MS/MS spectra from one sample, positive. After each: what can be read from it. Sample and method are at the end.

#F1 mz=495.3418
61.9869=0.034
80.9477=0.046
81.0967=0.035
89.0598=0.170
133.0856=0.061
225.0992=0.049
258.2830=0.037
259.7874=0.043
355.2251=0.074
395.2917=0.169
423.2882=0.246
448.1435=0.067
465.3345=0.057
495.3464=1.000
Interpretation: The ion is C30H48NaO4+. Elutes at 8.0 min.

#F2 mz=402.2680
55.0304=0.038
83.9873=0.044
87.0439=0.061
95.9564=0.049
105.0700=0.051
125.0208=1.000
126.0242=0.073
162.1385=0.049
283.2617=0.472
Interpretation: Best ion formula, uncertain: C23H38NaO4+. The selected precursor is its M+1 isotope peak. Estimated probability 0.64. Elutes at 8.4 min.

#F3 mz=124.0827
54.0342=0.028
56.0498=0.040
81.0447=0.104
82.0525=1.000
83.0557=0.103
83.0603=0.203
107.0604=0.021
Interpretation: No formula scored well. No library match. Elutes at 9.5 min.

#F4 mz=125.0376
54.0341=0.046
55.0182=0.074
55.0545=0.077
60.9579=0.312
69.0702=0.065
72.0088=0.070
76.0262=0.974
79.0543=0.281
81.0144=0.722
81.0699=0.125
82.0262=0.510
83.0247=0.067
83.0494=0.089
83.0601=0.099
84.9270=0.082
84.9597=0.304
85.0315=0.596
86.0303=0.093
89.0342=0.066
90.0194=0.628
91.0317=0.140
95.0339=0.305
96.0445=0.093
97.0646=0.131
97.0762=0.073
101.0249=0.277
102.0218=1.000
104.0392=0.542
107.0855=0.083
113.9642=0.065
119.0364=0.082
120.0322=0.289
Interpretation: No formula scored well. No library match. Elutes at 13.7 min.

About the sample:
Organism or sample type: Gorilla gorilla
MS platform: Q Exactive
Run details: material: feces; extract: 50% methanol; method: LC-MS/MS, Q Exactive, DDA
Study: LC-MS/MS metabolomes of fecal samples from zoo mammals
Keywords: Feces
